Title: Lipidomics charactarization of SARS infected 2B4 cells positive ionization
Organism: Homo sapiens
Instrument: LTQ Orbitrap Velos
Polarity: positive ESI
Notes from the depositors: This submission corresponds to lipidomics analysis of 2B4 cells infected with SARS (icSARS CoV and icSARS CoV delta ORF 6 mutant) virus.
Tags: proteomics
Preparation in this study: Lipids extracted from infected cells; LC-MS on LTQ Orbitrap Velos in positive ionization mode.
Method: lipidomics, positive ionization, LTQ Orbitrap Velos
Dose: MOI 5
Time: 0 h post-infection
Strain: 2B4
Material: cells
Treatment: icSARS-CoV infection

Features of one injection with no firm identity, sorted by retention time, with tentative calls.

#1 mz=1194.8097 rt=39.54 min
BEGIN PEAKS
'205.1208' '3'
'219.1732' '27' (C15H23O+)
'415.1726' '9' (C23H27O7+)
'471.2346' '5' (C27H35O7+)
'527.2974' '3'
'563.2245' '100'
'619.2870' '49'
'675.3492' '48' (C40H51O9+)
'711.2772' '9'
'729.2878' '8' (C41H45O12+)
'731.4114' '53' (C44H59O9+)
'767.3388' '3'
'787.4739' '16' (C48H67O9+)
'823.3939' '3'
'843.5361' '13' (C52H75O9+)
'879.4542' '2'
'899.5994' '12' (C56H83O9+)
END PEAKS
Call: Best ion formula, uncertain: C73H112NO12+. Estimated probability 0.35.

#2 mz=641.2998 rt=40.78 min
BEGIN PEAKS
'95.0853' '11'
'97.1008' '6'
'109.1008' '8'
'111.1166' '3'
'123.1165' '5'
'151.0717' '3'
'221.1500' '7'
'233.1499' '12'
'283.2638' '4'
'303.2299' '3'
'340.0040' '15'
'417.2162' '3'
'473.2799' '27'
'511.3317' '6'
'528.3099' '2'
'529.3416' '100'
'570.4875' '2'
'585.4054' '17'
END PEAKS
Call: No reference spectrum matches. No confident formula. Small ions: 123.1165 C9H15+, 109.1008 C8H13+, 97.1008 C7H13+, 95.0853 C7H11+.

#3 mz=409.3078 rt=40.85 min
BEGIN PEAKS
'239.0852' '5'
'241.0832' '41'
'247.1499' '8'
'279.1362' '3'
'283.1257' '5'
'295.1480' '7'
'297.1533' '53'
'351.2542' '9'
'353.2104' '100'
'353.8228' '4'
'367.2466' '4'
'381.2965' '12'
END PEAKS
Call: Best ion formula, uncertain: C28H41O2+. This scan alone may not settle the call. Much of the strong signal is not assigned to this ion.

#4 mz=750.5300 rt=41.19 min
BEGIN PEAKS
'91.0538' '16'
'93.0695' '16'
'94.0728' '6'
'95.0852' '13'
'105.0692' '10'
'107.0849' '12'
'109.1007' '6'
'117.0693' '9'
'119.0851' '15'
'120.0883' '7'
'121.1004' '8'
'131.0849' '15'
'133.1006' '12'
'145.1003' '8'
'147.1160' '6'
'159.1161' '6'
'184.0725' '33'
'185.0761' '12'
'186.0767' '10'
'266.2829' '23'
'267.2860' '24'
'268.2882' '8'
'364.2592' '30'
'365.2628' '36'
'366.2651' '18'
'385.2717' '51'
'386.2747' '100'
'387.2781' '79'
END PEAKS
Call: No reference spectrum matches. No confident formula. Small ions: 159.1161 C12H15+, 147.1160 C11H15+, 145.1003 C11H13+, 133.1006 C10H13+, 131.0849 C10H11+, 121.1004 C9H13+, 119.0851 C9H11+, 117.0693 C9H9+, 109.1007 C8H13+, 107.0849 C8H11+, 105.0692 C8H9+, 95.0852 C7H11+, 93.0695 C7H9+, 91.0538 C7H7+. Commonly read as 91.0538 (benzyl or tropylium), though other structures fit.

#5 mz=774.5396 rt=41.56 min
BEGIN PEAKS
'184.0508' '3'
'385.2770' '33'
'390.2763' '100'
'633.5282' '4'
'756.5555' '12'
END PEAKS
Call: Composition C45H77NO7P+; not identified further. This scan alone may not settle the call. Estimated probability 0.98.

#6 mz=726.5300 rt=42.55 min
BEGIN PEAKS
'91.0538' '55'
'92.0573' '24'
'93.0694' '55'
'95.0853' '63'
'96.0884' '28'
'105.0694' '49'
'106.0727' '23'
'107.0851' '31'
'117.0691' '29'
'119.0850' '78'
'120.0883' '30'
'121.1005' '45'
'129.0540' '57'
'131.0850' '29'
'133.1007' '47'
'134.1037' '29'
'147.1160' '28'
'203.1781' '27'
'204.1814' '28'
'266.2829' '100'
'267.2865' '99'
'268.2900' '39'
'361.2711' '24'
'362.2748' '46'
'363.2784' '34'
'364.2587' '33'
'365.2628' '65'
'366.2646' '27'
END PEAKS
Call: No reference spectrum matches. No confident formula. Small ions: 147.1160 C11H15+, 133.1007 C10H13+, 131.0850 C10H11+, 129.0540 C6H9O3+, 121.1005 C9H13+, 119.0850 C9H11+, 117.0691 C9H9+, 107.0851 C8H11+, 105.0694 C8H9+, 95.0853 C7H11+, 93.0694 C7H9+, 91.0538 C7H7+. Commonly read as 91.0538 (benzyl or tropylium), though other structures fit.

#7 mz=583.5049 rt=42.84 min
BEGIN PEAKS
'91.0539' '23' (C7H7+)
'93.0694' '37' (C7H9+)
'95.0851' '55' (C7H11+)
'97.0644' '30' (C6H9O+)
'97.1007' '19' (C7H13+)
'105.0693' '13' (C8H9+)
'107.0849' '28' (C8H11+)
'109.1007' '27' (C8H13+)
'119.0849' '28' (C9H11+)
'121.1006' '46' (C9H13+)
'123.1164' '10' (C9H15+)
'131.0846' '14' (C10H11+)
'133.1006' '15' (C10H13+)
'135.1161' '32' (C10H15+)
'145.1010' '7' (C11H13+)
'147.1165' '10' (C11H15+)
'149.1325' '7' (C11H17+)
'157.1008' '7' (C12H13+)
'159.1167' '7' (C12H15+)
'173.1322' '6' (C13H17+)
'185.1317' '7' (C14H17+)
'203.1784' '10' (C15H23+)
'243.2080' '6'
'279.2665' '100' (C19H35O+)
'285.2195' '16' (C20H29O+)
'471.2986' '34'
'527.3604' '20'
'583.5061' '26' (C39H67O3+ (precursor))
END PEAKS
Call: Best ion formula, uncertain: C39H67O3+. Estimated probability 0.51.

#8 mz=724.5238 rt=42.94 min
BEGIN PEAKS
'361.2529' '30' (C26H33O+)
'364.2380' '100'
'706.5165' '15' (C41H73NO6P+ loss of H2O)
END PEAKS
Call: Composition C41H75NO7P+; not identified further. This scan alone may not settle the call. Estimated probability 0.94.

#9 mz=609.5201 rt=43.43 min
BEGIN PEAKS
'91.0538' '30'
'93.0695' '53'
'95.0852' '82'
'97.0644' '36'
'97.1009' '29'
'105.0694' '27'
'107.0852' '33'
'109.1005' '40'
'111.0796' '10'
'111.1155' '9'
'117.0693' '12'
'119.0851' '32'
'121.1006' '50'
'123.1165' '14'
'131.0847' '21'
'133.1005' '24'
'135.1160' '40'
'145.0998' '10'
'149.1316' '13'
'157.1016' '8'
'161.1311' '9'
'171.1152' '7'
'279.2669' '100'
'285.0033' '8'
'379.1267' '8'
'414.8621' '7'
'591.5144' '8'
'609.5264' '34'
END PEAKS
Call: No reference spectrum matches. Tentative formulas, best first: C41H69O3+, score 0.67. Top candidate: [M+H]+ of C41H68O3. Under C41H69O3+: peaks explained: 279.2669 C19H35O+, 171.1152 C13H15+, 161.1311 C12H17+, 149.1316 C11H17+, 145.0998 C11H13+, 135.1160 C10H15+, 133.1005 C10H13+, 131.0847 C10H11+, 123.1165 C9H15+, 121.1006 C9H13+, 119.0851 C9H11+, 117.0693 C9H9+, 111.1155 C8H15+, 111.0796 C7H11O+, 109.1005 C8H13+, 107.0852 C8H11+, 105.0694 C8H9+, 97.1009 C7H13+, 97.0644 C6H9O+, 95.0852 C7H11+, 93.0695 C7H9+, 91.0538 C7H7+.

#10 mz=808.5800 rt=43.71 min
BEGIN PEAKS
'146.9812' '15' (C2H5NaO4P+)
'184.0727' '100'
'185.0766' '2'
'603.5326' '6'
'625.5147' '13'
END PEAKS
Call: Best ion formula, uncertain: C44H84NNaO8P+. Likely class: Glycerophospholipids. This scan alone may not settle the call. Estimated probability 0.70.

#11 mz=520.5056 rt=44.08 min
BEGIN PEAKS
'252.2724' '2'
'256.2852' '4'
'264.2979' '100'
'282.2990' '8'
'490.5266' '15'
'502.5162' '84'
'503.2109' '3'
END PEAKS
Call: Composition C34H66NO2+; not identified further. This scan alone may not settle the call. Much of the strong signal is not assigned to this ion.

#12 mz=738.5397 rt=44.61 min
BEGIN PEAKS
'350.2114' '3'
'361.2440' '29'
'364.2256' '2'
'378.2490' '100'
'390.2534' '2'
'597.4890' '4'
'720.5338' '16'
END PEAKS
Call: Best ion formula, uncertain: C42H77NO7P+. This scan alone may not settle the call.

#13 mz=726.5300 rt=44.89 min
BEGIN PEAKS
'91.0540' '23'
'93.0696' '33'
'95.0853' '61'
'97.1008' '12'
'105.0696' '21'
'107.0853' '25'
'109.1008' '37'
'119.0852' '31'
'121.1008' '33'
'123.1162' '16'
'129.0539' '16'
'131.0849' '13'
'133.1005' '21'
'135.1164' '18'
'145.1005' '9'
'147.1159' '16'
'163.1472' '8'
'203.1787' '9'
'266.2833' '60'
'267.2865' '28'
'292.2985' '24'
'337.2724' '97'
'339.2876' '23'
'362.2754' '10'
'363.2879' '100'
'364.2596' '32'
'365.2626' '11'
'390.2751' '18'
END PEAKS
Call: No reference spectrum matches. Tentative formulas, best first: C44H72NO7+, score 0.14. Small ions: 163.1472 C12H19+, 147.1159 C11H15+, 145.1005 C11H13+, 135.1164 C10H15+, 133.1005 C10H13+, 131.0849 C10H11+, 123.1162 C9H15+, 121.1008 C9H13+, 119.0852 C9H11+, 109.1008 C8H13+, 107.0853 C8H11+, 105.0696 C8H9+, 97.1008 C7H13+, 95.0853 C7H11+, 93.0696 C7H9+, 91.0540 C7H7+. Commonly read as 91.0540 (benzyl or tropylium), though other structures fit.

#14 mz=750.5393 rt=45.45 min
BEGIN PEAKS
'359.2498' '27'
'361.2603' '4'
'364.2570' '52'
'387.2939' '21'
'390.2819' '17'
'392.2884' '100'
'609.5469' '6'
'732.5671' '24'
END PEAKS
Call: Composition C43H77NO7P+; not identified further. This scan alone may not settle the call.

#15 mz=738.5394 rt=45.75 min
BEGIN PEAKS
'361.2474' '30' (C19H38O4P+)
'378.2671' '100'
'597.5237' '4'
'720.5425' '15'
END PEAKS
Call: Best ion formula, uncertain: C42H77NO7P+. This scan alone may not settle the call. Estimated probability 0.75.

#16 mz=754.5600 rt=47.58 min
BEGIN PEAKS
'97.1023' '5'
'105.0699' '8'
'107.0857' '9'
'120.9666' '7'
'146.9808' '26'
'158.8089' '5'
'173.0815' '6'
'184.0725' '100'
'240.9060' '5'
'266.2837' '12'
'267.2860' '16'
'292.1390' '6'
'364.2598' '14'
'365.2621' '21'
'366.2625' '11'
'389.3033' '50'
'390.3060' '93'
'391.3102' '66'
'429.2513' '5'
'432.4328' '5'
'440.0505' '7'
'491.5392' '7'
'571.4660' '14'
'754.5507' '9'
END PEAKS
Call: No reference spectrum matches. No confident formula. Small ions: 173.0815 C9H9N4+, 107.0857 C8H11+, 105.0699 C8H9+.

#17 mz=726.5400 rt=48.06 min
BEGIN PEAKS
'335.2228' '4'
'361.2371' '3'
'362.2542' '4'
'363.2559' '33' (C25H33NO+•)
'364.2180' '100'
'365.2296' '16'
'366.2307' '8'
'390.2482' '7'
'392.2550' '17'
'585.5178' '12'
'667.4968' '3'
'683.5059' '5'
'708.5283' '21' (C41H75NO6P+ loss of H2O)
END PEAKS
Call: Tentatively the lipid PE O-36:4 (C41H76NO7P, [M+H]+). Estimated probability 0.67.

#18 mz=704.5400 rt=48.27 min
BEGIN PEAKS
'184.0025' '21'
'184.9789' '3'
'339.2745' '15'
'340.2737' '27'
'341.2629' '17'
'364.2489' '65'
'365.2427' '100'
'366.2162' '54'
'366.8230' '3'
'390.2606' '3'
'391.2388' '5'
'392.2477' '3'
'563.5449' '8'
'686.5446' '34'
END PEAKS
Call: Best ion formula, uncertain: C42H74NO7+. This scan alone may not settle the call.

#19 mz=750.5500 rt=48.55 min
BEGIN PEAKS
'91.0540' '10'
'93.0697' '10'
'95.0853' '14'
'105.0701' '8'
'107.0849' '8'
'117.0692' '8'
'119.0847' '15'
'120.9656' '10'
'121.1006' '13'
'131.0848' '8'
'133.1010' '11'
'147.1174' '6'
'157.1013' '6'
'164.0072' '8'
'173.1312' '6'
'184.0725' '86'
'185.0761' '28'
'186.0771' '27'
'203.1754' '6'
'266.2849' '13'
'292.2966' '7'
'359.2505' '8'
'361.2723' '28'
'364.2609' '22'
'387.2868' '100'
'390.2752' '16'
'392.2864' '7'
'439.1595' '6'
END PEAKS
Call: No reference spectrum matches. No confident formula. Small ions: 173.1312 C13H17+, 133.1010 C10H13+, 131.0848 C10H11+, 121.1006 C9H13+, 119.0847 C9H11+, 117.0692 C9H9+, 107.0849 C8H11+, 105.0701 C8H9+, 95.0853 C7H11+, 93.0697 C7H9+, 91.0540 C7H7+.
